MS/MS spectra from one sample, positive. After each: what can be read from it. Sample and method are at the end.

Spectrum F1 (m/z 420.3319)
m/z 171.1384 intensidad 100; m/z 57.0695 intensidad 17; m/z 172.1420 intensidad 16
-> Likely Triethylene glycol bis(2-ethylhexanoate), CCCCC(CC)C(=O)OCCOCCOCCOC(=O)C(CC)CCCC (C22H42O6, [M+NH4]+). RT 991 s.
Annotated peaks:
- m/z 57.0695 C4H9+ (*CCCC)
- m/z 171.1384 C10H19O2+ (*CCOC(=O)C(CC)CCCC)
Chance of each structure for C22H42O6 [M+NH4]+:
- Triethylene glycol bis(2-ethylhexanoate), CCCCC(CC)C(=O)OCCOCCOCCOC(=O)C(CC)CCCC, p=85%
- not listed, p=15%

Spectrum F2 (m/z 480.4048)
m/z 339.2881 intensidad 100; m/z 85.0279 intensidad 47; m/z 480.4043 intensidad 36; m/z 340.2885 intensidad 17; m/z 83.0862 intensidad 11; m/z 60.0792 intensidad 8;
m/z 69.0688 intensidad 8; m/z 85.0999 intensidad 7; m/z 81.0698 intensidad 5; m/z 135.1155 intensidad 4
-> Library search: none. Formula candidates: C29H54NO4+ (60% of fragment height). Assuming C29H54NO4+: fragment formulas: 339.2881 C21H39O3+, 85.0279 C4H5O2+, 83.0862 C6H11+, 81.0698 C6H9+, 69.0688 C5H9+. RT 1026 s.

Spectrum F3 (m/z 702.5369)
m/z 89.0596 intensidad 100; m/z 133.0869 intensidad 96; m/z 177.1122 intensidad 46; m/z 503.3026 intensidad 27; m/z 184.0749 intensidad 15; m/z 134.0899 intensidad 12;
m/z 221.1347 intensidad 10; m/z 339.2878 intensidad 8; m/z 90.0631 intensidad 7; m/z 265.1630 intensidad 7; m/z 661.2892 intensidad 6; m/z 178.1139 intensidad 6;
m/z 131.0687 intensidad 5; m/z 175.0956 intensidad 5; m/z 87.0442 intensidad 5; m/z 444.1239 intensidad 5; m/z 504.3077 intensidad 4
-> Best ion formula, uncertain: C35H76NO12+. RT 976 s.
Annotated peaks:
- m/z 87.0442 C4H7O2+
- m/z 89.0596 C4H9O2+
- m/z 175.0956 C8H15O4+
- m/z 177.1122 C8H17O4+
- m/z 184.0749 C12H10NO+
- m/z 265.1630 C12H25O6+
- m/z 339.2878 C21H39O3+
- m/z 503.3026 C22H47O12+
Chance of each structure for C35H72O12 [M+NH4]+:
- CCCCCCCCCCCCCOCCOCCOCCOCCOCCOCCOCCOCCOCCOCCOCCO, p=26%
- CCCCCCCCCCCC(C)OCCOCCOCCOCCOCCOCCOCCOCCOCCOCCOCCO (in silico), p=4%
- not listed, p=70%

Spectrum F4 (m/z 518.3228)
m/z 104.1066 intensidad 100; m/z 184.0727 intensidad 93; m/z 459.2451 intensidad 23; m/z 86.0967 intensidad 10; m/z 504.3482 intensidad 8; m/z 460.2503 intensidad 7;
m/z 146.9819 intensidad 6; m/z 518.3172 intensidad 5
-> Ion C26H49NO7P+, likely [M+H]+ of C26H48NO7P; structure open. Class: Glycerophospholipids. RT 1020 s.
Annotated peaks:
- m/z 86.0967 C5H12N+
- m/z 104.1066 C5H14NO+
- m/z 184.0727 C5H15NO4P+
- m/z 518.3172 precursor

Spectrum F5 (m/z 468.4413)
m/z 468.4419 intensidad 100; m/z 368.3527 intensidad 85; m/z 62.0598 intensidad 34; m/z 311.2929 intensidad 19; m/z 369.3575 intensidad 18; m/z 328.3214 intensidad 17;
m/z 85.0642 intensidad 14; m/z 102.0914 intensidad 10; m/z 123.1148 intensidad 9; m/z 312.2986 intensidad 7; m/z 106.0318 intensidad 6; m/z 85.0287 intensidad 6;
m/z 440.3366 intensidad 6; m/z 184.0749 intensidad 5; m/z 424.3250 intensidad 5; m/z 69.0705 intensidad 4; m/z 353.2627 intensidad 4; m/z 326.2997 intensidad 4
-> Tentatively CCCCCCCCCCCCCCCCCC(=O)OCCN1C(C)(C)CC(O)CC1(C)C or a related isomer (C29H57NO3, [M+H]+). RT 1042 s.
Annotated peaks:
- m/z 62.0598 C2H8NO+
- m/z 69.0705 C5H9+
- m/z 85.0287 C4H5O2+
- m/z 85.0642 C5H9O+
- m/z 102.0914 C5H12NO+
- m/z 311.2929 C20H39O2+
- m/z 328.3214 C20H42NO2+
- m/z 368.3527 C23H46NO2+
- m/z 468.4419 precursor
Chance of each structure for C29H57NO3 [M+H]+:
- CCCCCCCCCCCCCCCCCC(=O)OCCN1C(C)(C)CC(O)CC1(C)C, p=65%
- not listed, p=35%

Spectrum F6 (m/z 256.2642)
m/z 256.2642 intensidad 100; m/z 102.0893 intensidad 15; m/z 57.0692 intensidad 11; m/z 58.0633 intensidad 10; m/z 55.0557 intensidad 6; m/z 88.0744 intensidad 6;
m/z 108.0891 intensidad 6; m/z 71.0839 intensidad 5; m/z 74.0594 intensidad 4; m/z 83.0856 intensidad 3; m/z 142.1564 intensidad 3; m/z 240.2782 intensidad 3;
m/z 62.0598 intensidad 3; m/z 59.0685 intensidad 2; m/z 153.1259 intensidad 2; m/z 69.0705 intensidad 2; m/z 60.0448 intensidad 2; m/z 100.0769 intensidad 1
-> Ion C16H34NO+, likely [M+H]+ of C16H33NO; structure open. RT 1039 s.

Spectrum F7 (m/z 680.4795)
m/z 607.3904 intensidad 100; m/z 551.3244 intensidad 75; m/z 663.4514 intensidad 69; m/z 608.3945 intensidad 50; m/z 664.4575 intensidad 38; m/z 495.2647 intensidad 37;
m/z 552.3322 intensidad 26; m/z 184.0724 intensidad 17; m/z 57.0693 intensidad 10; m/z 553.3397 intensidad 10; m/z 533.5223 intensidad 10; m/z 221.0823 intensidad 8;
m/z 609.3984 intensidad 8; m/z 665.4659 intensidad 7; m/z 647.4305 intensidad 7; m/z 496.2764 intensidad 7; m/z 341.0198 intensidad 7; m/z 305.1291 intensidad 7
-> Likely Tris(2,4-di-tert-butylphenyl)phosphate, CC(C)(C)c1ccc(OP(=O)(Oc2ccc(C(C)(C)C)cc2C(C)(C)C)Oc2ccc(C(C)(C)C)cc2C(C)(C)C)c(C(C)(C)C)c1 (C42H63O4P, [M+NH4]+). Class: Organic phosphoric acids and derivatives. A better scan would help confirm this. RT 976 s.
Annotated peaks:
- m/z 57.0693 C4H9+ (*C(C)(C)C)
- m/z 184.0724 C5H15NO4P+
- m/z 305.1291 C17H22O3P+
- m/z 495.2647 C30H40O4P+
- m/z 551.3244 C34H48O4P+
- m/z 552.3322 C34H49O4P+•
- m/z 607.3904 C38H56O4P+ loss of C4H11N
- m/z 608.3945 C38H57O4P+•
- m/z 663.4514 C42H64O4P+ loss of NH3
- m/z 664.4575 C42H65O4P+•
Chance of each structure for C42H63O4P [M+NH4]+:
- Tris(2,4-di-tert-butylphenyl)phosphate, CC(C)(C)c1ccc(OP(=O)(Oc2ccc(C(C)(C)C)cc2C(C)(C)C)Oc2ccc(C(C)(C)C)cc2C(C)(C)C)c(C(C)(C)C)c1, p=75%
- not listed, p=25%

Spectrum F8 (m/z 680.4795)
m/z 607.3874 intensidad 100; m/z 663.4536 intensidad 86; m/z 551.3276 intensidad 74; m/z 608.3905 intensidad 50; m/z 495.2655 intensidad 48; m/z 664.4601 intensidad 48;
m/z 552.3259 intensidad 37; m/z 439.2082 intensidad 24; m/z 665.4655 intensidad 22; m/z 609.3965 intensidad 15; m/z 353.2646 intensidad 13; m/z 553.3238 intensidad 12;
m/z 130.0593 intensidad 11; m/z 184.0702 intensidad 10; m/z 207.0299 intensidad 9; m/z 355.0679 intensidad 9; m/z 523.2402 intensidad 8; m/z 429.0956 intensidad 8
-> Best ion formula, uncertain: C42H67NO4P+. RT 1020 s.
Annotated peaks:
- m/z 495.2655 C30H40O4P+
- m/z 551.3276 C34H48O4P+
- m/z 552.3259 C33H47NO4P+
- m/z 607.3874 C38H56O4P+ loss of C4H11N
- m/z 663.4536 C42H64O4P+ loss of NH3
- m/z 664.4601 C42H65O4P+•

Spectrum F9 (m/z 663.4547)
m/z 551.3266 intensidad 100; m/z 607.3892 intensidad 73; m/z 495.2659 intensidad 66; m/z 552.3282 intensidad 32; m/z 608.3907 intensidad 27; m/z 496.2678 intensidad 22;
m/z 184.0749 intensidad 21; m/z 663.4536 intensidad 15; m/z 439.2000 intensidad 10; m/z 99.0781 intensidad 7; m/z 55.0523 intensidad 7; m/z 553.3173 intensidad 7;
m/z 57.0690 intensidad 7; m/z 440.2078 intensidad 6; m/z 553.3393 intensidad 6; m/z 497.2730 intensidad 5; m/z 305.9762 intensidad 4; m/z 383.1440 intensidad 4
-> Likely Tris(2,4-di-tert-butylphenyl)phosphate, CC(C)(C)c1ccc(OP(=O)(Oc2ccc(C(C)(C)C)cc2C(C)(C)C)Oc2ccc(C(C)(C)C)cc2C(C)(C)C)c(C(C)(C)C)c1 or a close isomer (C42H63O4P, [M+H]+). RT 1035 s.
Annotated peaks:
- m/z 57.0690 C4H9+
- m/z 439.2000 C26H32O4P+
- m/z 495.2659 C30H40O4P+
- m/z 551.3266 C34H48O4P+
- m/z 607.3892 C38H56O4P+ loss of C4H8
- m/z 663.4536 precursor
Chance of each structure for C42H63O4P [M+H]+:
- Tris(2,4-di-tert-butylphenyl)phosphate, CC(C)(C)c1ccc(OP(=O)(Oc2ccc(C(C)(C)C)cc2C(C)(C)C)Oc2ccc(C(C)(C)C)cc2C(C)(C)C)c(C(C)(C)C)c1, p=40%
- not listed, p=60%

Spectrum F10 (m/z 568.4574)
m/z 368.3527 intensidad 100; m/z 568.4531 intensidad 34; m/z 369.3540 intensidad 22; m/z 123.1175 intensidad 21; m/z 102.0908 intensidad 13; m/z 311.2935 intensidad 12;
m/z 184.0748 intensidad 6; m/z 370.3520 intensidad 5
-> Ion C33H62NO6+, likely [M+H]+ of C33H61NO6; structure open. RT 1039 s.
Annotated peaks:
- m/z 102.0908 C5H12NO+
- m/z 123.1175 C9H15+
- m/z 184.0748 C12H10NO+
- m/z 311.2935 C20H39O2+
- m/z 368.3527 C23H46NO2+
- m/z 568.4531 precursor
Chance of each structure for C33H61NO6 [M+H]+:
- CCCCCCCCCCCCCCCCCC(=O)OCCN1C(C)(C)CC(OC(=O)CCC(=O)O)CC1(C)C (in silico), p=21%
- not listed, p=79%

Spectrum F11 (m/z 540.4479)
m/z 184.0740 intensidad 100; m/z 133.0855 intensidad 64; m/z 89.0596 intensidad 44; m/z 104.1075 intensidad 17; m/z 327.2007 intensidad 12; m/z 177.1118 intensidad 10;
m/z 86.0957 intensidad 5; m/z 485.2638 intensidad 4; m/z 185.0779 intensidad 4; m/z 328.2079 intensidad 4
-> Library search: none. No confident formula. By mass alone: 104.1075 C5H14NO+, 89.0596 C4H9O2+, 86.0957 C5H12N+. RT 1020 s.

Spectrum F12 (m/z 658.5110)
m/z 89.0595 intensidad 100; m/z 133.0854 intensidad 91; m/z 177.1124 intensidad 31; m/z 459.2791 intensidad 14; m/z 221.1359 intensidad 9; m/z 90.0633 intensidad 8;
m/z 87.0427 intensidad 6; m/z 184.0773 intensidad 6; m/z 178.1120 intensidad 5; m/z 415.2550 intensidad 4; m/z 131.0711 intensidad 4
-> Ion C33H72NO11+, likely [M+NH4]+ of C33H68O11; structure open. RT 977 s.
Annotated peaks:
- m/z 89.0595 C4H9O2+
- m/z 131.0711 C6H11O3+
- m/z 133.0854 C6H13O3+
- m/z 177.1124 C8H17O4+
- m/z 415.2550 C18H39O10+
- m/z 459.2791 C20H43O11+
Chance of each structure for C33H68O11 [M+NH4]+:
- C13-Alcohol-10-ethoxylate, CCCCCCCCCCCCCOCCOCCOCCOCCOCCOCCOCCOCCOCCOCCO, p=22%
- CCCCCCCCCCCC(C)OCCOCCOCCOCCOCCOCCOCCOCCOCCOCCO, p=20%
- CC(C)CCCCCCCCCCOCCOCCOCCOCCOCCOCCOCCOCCOCCOCCO, p=5%
- not listed, p=53%

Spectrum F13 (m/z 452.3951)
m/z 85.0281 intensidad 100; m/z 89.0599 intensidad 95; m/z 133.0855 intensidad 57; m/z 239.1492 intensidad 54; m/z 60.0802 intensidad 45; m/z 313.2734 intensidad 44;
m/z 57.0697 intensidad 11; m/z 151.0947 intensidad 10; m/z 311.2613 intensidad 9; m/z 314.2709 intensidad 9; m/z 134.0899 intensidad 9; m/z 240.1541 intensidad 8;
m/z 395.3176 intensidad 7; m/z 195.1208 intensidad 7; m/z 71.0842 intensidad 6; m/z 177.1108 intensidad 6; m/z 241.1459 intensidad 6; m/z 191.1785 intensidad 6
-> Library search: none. No confident formula. By mass alone: 89.0599 C4H9O2+, 85.0281 C4H5O2+, 60.0802 C3H10N+, 57.0697 C4H9+. RT 1025 s.

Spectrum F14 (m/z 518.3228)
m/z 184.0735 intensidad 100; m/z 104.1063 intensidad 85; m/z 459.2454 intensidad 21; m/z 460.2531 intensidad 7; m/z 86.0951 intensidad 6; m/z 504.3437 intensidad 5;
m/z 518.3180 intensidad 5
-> Ion C26H49NO7P+, likely [M+H]+ of C26H48NO7P; structure open. RT 1052 s.
Annotated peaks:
- m/z 104.1063 C5H14NO+
- m/z 184.0735 C5H15NO4P+
- m/z 518.3180 precursor

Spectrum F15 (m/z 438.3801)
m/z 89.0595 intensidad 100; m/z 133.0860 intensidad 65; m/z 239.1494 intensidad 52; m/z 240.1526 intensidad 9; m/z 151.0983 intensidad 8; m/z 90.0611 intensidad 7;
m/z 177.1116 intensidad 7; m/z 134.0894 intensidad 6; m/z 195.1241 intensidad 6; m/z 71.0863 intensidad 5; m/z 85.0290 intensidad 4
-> Ion C23H52NO6+, likely [M+NH4]+ of C23H48O6; structure open. RT 990 s.
Annotated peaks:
- m/z 71.0863 C5H11+
- m/z 85.0290 C4H5O2+
- m/z 239.1494 C10H23O6+
Chance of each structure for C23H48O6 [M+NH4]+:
- 2-[2-[2-[2-(2-tridecoxyethoxy)ethoxy]ethoxy]ethoxy]ethanol, CCCCCCCCCCCCCOCCOCCOCCOCCOCCO, p=13%
- CCCCCCCCCCCC(C)OCCOCCOCCOCCOCCO (in silico), p=8%
- CCCCCCCC(CCCCC)OCCOCCOCCOCCOCCO, p=3%
- not listed, p=76%

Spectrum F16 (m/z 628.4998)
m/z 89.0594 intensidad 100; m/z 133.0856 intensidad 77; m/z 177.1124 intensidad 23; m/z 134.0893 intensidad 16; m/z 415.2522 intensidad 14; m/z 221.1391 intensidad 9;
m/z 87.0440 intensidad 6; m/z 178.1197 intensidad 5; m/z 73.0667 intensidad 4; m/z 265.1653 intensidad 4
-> Tentatively CCCCCCCCCCCCCCOCCOCCOCCOCCOCCOCCOCCOCCOCCO or a related isomer (C32H66O10, [M+NH4]+). RT 1017 s.
Annotated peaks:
- m/z 87.0440 C4H7O2+
- m/z 89.0594 C4H9O2+
- m/z 133.0856 C6H13O3+
- m/z 177.1124 C8H17O4+
- m/z 221.1391 C10H21O5+
- m/z 265.1653 C12H25O6+
- m/z 415.2522 C18H39O10+
Chance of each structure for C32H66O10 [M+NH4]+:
- CCCCCCCCCCCCCCOCCOCCOCCOCCOCCOCCOCCOCCOCCO, p=63%
- not listed, p=37%

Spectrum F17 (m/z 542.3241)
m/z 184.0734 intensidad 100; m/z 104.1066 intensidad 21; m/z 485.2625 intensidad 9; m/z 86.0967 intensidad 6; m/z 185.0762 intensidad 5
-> Likely the lipid LPC 20:5 (C28H48NO7P, [M+H]+). RT 1018 s.
Annotated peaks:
- m/z 86.0967 C5H12N+
- m/z 104.1066 C5H14NO+
- m/z 184.0734 C5H15NO4P+

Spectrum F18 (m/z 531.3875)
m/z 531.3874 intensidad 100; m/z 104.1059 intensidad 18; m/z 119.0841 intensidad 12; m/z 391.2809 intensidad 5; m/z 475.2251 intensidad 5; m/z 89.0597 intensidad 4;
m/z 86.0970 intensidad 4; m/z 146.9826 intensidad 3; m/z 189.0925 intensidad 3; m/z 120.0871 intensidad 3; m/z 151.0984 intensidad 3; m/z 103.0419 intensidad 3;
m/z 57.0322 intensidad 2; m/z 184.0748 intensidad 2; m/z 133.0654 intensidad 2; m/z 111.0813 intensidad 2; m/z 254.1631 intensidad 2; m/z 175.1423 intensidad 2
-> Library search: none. No confident formula. By mass alone: 104.1059 C5H14NO+, 89.0597 C4H9O2+, 86.0970 C5H12N+. RT 984 s.

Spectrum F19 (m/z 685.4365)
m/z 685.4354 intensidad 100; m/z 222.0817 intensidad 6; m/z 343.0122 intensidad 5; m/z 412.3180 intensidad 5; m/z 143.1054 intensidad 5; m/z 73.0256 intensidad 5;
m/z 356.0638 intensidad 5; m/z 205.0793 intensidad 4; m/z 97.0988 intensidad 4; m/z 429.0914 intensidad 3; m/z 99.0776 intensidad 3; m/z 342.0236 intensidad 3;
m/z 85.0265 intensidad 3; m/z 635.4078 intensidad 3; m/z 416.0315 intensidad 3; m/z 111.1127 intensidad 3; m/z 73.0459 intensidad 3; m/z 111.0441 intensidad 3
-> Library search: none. No confident formula. By mass alone: 111.0441 C6H7O2+. RT 1017 s.

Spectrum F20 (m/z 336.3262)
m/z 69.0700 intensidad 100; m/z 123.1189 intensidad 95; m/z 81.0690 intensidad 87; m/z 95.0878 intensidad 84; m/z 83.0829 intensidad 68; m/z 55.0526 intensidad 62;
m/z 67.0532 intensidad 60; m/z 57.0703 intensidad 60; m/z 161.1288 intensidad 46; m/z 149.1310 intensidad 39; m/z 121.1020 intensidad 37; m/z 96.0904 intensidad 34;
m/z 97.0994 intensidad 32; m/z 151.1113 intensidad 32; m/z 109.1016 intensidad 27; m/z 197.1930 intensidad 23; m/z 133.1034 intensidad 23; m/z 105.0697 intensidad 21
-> A weak lead: FA 22:2 amide, C22H41NO, [M+H]+. Much of the strong signal is not assigned to this ion. RT 981 s.

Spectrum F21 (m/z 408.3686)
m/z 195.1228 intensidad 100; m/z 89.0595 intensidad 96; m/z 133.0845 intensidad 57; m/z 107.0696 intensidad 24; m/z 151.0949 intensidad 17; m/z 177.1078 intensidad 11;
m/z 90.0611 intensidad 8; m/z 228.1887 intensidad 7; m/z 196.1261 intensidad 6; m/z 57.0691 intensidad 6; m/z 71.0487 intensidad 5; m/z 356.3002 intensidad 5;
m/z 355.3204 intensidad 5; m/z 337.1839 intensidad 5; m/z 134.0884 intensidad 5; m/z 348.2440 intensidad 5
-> Tentatively 2-[2-[2-(2-tetradecoxyethoxy)ethoxy]ethoxy]ethanol, CCCCCCCCCCCCCCOCCOCCOCCOCCO or a related isomer (C22H46O5, [M+NH4]+). RT 1038 s.
Annotated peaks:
- m/z 57.0691 C4H9+
- m/z 71.0487 C4H7O+
- m/z 107.0696 C4H11O3+
- m/z 195.1228 C8H19O5+
- m/z 355.3204 C22H43O3+ loss of 2 H2O + NH3
Chance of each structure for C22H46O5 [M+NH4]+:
- 2-[2-[2-(2-tetradecoxyethoxy)ethoxy]ethoxy]ethanol, CCCCCCCCCCCCCCOCCOCCOCCOCCO, p=62%
- not listed, p=38%

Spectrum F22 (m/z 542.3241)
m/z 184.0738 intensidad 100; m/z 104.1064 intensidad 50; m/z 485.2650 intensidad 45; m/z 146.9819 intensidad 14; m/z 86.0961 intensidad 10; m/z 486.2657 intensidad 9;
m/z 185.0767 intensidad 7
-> Likely the lipid LPC 20:5 (C28H48NO7P, [M+H]+). RT 988 s.
Annotated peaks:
- m/z 86.0961 C5H12N+
- m/z 104.1064 C5H14NO+
- m/z 184.0738 C5H15NO4P+
- m/z 485.2650 C25H42O7P+ loss of C3H7N

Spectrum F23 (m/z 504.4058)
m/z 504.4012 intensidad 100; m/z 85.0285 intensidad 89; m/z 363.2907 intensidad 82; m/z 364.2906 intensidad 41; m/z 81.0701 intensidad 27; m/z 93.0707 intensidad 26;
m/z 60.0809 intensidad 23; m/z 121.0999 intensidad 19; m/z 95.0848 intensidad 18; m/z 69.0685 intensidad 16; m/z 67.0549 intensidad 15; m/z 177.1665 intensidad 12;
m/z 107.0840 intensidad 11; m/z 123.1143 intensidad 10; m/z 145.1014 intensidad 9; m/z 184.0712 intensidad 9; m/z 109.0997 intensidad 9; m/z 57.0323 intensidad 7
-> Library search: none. No confident formula. By mass alone: 145.1014 C11H13+, 95.0848 C7H11+, 85.0285 C4H5O2+, 81.0701 C6H9+, 67.0549 C5H7+, 60.0809 C3H10N+. RT 986 s.

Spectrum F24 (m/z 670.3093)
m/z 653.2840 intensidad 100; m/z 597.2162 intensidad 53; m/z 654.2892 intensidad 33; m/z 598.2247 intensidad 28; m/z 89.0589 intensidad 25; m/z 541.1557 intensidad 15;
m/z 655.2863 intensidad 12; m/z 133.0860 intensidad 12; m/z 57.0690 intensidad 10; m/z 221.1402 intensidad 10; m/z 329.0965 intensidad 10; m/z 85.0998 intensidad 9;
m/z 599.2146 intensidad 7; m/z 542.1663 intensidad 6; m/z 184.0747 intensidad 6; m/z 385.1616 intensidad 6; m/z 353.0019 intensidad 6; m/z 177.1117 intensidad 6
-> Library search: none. No confident formula. By mass alone: 133.0860 C6H13O3+, 89.0589 C4H9O2+, 57.0690 C4H9+. RT 1043 s.

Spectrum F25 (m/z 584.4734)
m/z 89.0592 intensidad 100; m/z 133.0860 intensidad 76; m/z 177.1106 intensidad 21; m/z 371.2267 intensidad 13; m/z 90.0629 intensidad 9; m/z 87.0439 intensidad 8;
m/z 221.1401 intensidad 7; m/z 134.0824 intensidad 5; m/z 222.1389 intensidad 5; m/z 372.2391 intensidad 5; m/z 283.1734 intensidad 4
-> Tentatively CCCCCCCCCCCCCCOCCOCCOCCOCCOCCOCCOCCOCCO or a related isomer (C30H62O9, [M+NH4]+). RT 1018 s.
Annotated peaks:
- m/z 87.0439 C4H7O2+
- m/z 89.0592 C4H9O2+
- m/z 133.0860 C6H13O3+
- m/z 283.1734 C12H27O7+
- m/z 371.2267 C16H35O9+
Chance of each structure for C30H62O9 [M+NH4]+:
- CCCCCCCCCCCCCCOCCOCCOCCOCCOCCOCCOCCOCCO, p=58%
- not listed, p=42%

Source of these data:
Source given for the study: Homo sapiens
MS platform: 6545 Q-TOF LC/MS
Study: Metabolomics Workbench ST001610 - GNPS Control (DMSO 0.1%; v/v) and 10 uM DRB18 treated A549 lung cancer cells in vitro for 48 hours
